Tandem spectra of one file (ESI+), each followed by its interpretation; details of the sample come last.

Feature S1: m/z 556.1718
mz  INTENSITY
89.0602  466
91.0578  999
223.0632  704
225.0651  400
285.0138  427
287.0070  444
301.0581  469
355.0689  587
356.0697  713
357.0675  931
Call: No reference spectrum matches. No confident formula. By mass alone: 89.0602 C4H9O2+. RT 5.8 min.

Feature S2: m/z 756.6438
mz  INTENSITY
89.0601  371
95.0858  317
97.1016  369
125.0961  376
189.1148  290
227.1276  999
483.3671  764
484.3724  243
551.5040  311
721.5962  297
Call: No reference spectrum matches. No confident formula. By mass alone: 97.1016 C7H13+, 95.0858 C7H11+, 89.0601 C4H9O2+. RT 6.1 min.

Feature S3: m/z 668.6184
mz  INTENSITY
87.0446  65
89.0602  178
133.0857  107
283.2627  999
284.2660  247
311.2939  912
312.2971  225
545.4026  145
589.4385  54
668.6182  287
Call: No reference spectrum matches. No confident formula. By mass alone: 89.0602 C4H9O2+, 87.0446 C4H7O2+. RT 6.1 min.

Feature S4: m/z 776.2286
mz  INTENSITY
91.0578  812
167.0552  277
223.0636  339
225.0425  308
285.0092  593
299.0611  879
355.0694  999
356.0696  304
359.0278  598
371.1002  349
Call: Reads as siloxane background ion. Confidence 0.95. RT 6.4 min.

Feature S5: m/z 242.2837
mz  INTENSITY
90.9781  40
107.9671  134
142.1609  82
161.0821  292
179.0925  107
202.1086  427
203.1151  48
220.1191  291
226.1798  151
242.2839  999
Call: Tentative composition C16H36N+. Much of the strong signal is not assigned to this ion. RT 7.4 min.

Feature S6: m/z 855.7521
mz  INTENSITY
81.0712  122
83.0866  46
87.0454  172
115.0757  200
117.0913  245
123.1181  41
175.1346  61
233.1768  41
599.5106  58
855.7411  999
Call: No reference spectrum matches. No confident formula. By mass alone: 117.0913 C6H13O2+, 115.0757 C6H11O2+. RT 7.5 min.

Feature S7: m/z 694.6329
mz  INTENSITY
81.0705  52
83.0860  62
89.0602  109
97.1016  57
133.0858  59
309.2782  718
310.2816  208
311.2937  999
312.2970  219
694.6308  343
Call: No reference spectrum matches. No confident formula. By mass alone: 97.1016 C7H13+, 89.0602 C4H9O2+, 83.0860 C6H11+, 81.0705 C6H9+. RT 7.7 min.

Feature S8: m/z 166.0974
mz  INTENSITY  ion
83.0609  130  C4H7N2+ (C4H5NO lost)
109.0762  45  C6H9N2+ (C2H3NO lost)
123.0918  57  C7H11N2+ (HNCO lost)
124.0870  999  C6H10N3+ (C2H2O lost)
125.0712  87  C6H9N2O+ (C2H3N lost)
125.0821  393
125.0905  69
148.0867  85  C8H10N3+ (H2O lost)
149.0706  43  C8H9N2O+ (NH3 lost)
166.0971  363  precursor
Call: Likely formula C8H11N3O ([M+H]+, ion C8H12N3O+). Confidence 0.90. RT 7.7 min.
Chance of each structure for C8H11N3O [M+H]+: 0.09 N-(2,5-dimethylpyrimidin-4-yl)acetamide, CC(=O)Nc1nc(C)ncc1C (in silico) | 0.04 CC(=O)Nc1cnc(C)nc1C (in silico) | 0.04 CC(=O)Nc1nc(C)cnc1C (in silico) | 0.83 something else

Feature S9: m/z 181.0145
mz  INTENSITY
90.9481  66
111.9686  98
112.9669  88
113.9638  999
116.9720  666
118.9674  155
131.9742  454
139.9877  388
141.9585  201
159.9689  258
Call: Reads as inorganic or metal-containing ion. Confidence 0.80. RT 7.8 min.

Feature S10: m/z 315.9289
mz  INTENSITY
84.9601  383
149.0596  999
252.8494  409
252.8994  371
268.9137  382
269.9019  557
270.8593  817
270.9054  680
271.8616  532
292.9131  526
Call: Reads as inorganic or metal-containing ion. Confidence 0.65. RT 7.8 min.

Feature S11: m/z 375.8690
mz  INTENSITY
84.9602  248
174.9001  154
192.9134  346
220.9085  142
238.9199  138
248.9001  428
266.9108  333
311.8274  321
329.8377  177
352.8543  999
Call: Reads as inorganic or metal-containing ion. Confidence 0.80. RT 7.9 min.

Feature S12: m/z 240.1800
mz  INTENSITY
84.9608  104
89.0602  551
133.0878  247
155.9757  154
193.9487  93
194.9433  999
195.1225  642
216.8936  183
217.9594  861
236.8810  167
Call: Likely formula C10H22O5 ([M+NH4]+, ion C10H26NO5+). Much of the strong signal is not assigned to this ion. RT 8.2 min.

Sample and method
MS platform: Q Exactive
Run type: blank
Study: MS Group 4 Person 4.1 through 4.4
Accession: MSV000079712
